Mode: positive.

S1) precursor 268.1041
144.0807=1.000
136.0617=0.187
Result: Composition C10H14N5O4+; not identified further. The spectrum may be mixed. Eluted at 356 s. Energy setting: 40.

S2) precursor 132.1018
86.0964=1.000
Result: [M+H]+ of C6H13NO2; a weak lead is Isoleucine, CCC(C)C(N)C(=O)O or something close to it. Likely class: Carboxylic acids and derivatives. Eluted at 266 s. Energy setting: 40.
Candidates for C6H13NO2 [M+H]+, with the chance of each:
- Isoleucine, CCC(C)C(N)C(=O)O (53%)
- Leucine, CC(C)CC(N)C(=O)O (9%)
- Norleucine, CCCCC(N)C(=O)O (3%)
- none of these (35%)
Peak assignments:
- m/z 86.0964 C5H12N+ loss of CH2O2

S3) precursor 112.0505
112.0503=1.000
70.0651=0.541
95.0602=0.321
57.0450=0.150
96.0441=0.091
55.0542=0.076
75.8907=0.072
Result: C4H6N3O+; most likely C4H5N3O as [M+H]+. No structure assigned. Eluted at 345 s. Energy setting: 40.

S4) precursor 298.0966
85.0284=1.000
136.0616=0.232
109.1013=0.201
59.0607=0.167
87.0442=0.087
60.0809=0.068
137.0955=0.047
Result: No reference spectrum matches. No confident formula. Small ions: 136.0616 C5H6N5+, 109.1013 C8H13+, 87.0442 C4H7O2+, 85.0284 C4H5O2+, 60.0809 C3H10N+, 59.0607 C2H7N2+. The spectrum may be mixed. Eluted at 248 s. Energy setting: 40.

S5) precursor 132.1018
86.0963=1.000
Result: [M+H]+ of C6H13NO2; a weak lead is Isoleucine, CCC(C)C(N)C(=O)O or something close to it. Likely class: Carboxylic acids and derivatives. Eluted at 254 s. Energy setting: 40.
Candidates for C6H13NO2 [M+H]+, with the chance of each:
- Isoleucine, CCC(C)C(N)C(=O)O (53%)
- Leucine, CC(C)CC(N)C(=O)O (9%)
- Norleucine, CCCCC(N)C(=O)O (3%)
- none of these (35%)
Peak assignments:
- m/z 86.0963 C5H12N+ loss of CH2O2

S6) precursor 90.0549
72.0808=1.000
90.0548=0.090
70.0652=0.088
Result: Composition C3H8NO2+; not identified further. Some main peaks are unassigned, so the spectrum may be mixed. Eluted at 317 s. Energy setting: 40.

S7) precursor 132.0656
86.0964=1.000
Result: Tentative composition C5H10NO3+. Some main peaks are unassigned, so the spectrum may be mixed. The spectrum may be mixed. Eluted at 339 s. Energy setting: 40.

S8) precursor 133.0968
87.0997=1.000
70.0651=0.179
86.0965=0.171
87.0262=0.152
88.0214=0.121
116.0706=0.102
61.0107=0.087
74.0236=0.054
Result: Composition C5H13N2O2+; not identified further. The spectrum may be mixed. Eluted at 270 s. Energy setting: 40.

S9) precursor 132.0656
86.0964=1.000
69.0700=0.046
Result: Composition C5H10NO3+; not identified further. A better scan would help confirm this. Some main peaks are unassigned, so the spectrum may be mixed. The spectrum may be mixed. Eluted at 282 s. Energy setting: 40.

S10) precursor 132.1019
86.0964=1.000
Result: C6H14NO2+; most likely C6H13NO2 as [M+H]+. No structure assigned. Likely class: Carboxylic acids and derivatives. Eluted at 277 s. Energy setting: 40.
Candidates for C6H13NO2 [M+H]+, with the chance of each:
- Leucine, CC(C)CC(N)C(=O)O (36%)
- Isoleucine, CCC(C)C(N)C(=O)O (10%)
- Norleucine, CCCCC(N)C(=O)O (3%)
- none of these (51%)
Peak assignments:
- m/z 86.0964 C5H12N+ loss of CH2O2

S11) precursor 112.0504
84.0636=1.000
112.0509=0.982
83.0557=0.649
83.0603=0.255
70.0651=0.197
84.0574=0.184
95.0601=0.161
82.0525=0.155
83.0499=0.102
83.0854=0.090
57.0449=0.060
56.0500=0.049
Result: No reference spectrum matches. No confident formula. Small ions: 57.0449 C2H5N2+. The spectrum may be mixed. Eluted at 293 s. Energy setting: 40.

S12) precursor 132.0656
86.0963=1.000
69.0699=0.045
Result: Composition C5H10NO3+; not identified further. A better scan would help confirm this. Some main peaks are unassigned, so the spectrum may be mixed. The spectrum may be mixed. Eluted at 254 s. Energy setting: 40.

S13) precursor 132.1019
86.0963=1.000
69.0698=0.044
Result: [M+H]+ of C6H13NO2; a weak lead is Isoleucine, CCC(C)C(N)C(=O)O or something close to it. Likely class: Carboxylic acids and derivatives. Eluted at 313 s. Energy setting: 40.
Candidates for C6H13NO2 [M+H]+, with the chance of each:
- Isoleucine, CCC(C)C(N)C(=O)O (53%)
- Leucine, CC(C)CC(N)C(=O)O (9%)
- Norleucine, CCCCC(N)C(=O)O (3%)
- none of these (35%)
Peak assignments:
- m/z 69.0698 C5H9+ loss of CH5NO2
- m/z 86.0963 C5H12N+ loss of CH2O2

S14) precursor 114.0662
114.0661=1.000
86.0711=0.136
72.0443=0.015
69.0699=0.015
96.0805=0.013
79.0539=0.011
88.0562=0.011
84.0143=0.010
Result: [M+H]+ of C4H7N3O; a weak lead is Creatinine, CN1CC(=O)NC1=N or something close to it. Likely class: Carboxylic acids and derivatives. Eluted at 252 s. Energy setting: 40.
Candidates, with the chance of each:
- Creatinine, CN1CC(=O)NC1=N as [M+H]+ (26%)
- Creatine, CN(CC(=O)O)C(=N)N as [M+H-H2O]+ (7%)
- none of these (67%)
Peak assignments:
- m/z 72.0443 C3H6NO+ loss of CH2N2
- m/z 86.0711 C3H8N3+ loss of CO
- m/z 114.0661 C4H8N3O+ precursor

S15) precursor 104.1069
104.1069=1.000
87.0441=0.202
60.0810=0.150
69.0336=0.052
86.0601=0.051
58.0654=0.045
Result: Composition C5H14NO+; not identified further. Eluted at 309 s. Energy setting: 40.

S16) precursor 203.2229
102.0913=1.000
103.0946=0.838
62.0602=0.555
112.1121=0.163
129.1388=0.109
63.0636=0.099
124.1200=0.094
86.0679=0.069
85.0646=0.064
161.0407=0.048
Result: Composition C10H27N4+; not identified further. The spectrum may be mixed. Eluted at 354 s. Energy setting: 40.

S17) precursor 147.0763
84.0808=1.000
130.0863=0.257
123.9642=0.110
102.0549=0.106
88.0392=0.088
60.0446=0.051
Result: Composition C5H11N2O3+; not identified further. The spectrum may be mixed. Eluted at 327 s. Energy setting: 40.

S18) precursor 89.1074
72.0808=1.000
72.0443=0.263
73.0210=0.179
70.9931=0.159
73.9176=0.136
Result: C4H13N2+; most likely C4H12N2 as [M+H]+. No structure assigned. Likely class: Organonitrogen compounds. Eluted at 274 s. Energy setting: 40.
Candidates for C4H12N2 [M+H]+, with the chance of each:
- Putrescine, NCCCCN (41%)
- none of these (59%)
Peak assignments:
- m/z 72.0808 C4H10N+ loss of NH3

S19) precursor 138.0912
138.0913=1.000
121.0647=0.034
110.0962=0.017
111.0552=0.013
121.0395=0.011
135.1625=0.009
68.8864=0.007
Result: C8H12NO+; most likely C8H11NO as [M+H]+. No structure assigned. Eluted at 244 s. Energy setting: 40.
Candidates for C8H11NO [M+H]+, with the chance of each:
- 7-aminotricyclo[2.2.1.02,6]heptane-1-carbaldehyde, NC1C2CC3C(C2)C13C=O (14%)
- none of these (86%)
Peak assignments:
- m/z 110.0962 C7H12N+ loss of CO
- m/z 121.0647 C8H9O+ loss of NH3
- m/z 138.0913 C8H12NO+ precursor

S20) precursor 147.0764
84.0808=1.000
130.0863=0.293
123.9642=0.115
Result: Composition C5H11N2O3+; not identified further. The spectrum may be mixed. Eluted at 266 s. Energy setting: 40.

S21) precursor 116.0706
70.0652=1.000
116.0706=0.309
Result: C5H10NO2+; most likely C5H9NO2 as [M+H]+. No structure assigned. Likely class: Carboxylic acids and derivatives. Eluted at 256 s. Energy setting: 40.
Candidates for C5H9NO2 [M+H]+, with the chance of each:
- Proline, O=C(O)C1CCCN1 (36%)
- none of these (64%)
Peak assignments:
- m/z 70.0652 C4H8N+ loss of CH2O2
- m/z 116.0706 C5H10NO2+ precursor

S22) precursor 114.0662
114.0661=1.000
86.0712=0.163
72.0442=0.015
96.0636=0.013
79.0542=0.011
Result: C4H8N3O+; most likely C4H7N3O as [M+H]+. No structure assigned. Eluted at 299 s. Energy setting: 40.
Candidates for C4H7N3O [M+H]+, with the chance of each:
- Creatinine, Cn1cc(O)nc1N (14%)
- none of these (86%)
Peak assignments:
- m/z 72.0442 C3H6NO+ loss of CH2N2
- m/z 86.0712 C3H8N3+ loss of CO
- m/z 114.0661 C4H8N3O+ precursor

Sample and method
Organism listed for the study: Homo sapiens
Instrument: Thermo Q Exactive Plus Orbitrap
Preparation in this study: CD163 magnetic bead isolation of myeloid cells, dried, reconstituted in 50% acetonitrile; HILIC XBridge Amide column, Q Exactive Plus, positive/negative polarity switching, m/z 70-850.
This injection: chromatography: HILIC; Water''s Xbridge amide (100 x 3mm, 3.5 um); material: Brain
Title: Title: Myeloid cell-derived creatine in the hypoxic niche promotes glioblastoma growth
Repository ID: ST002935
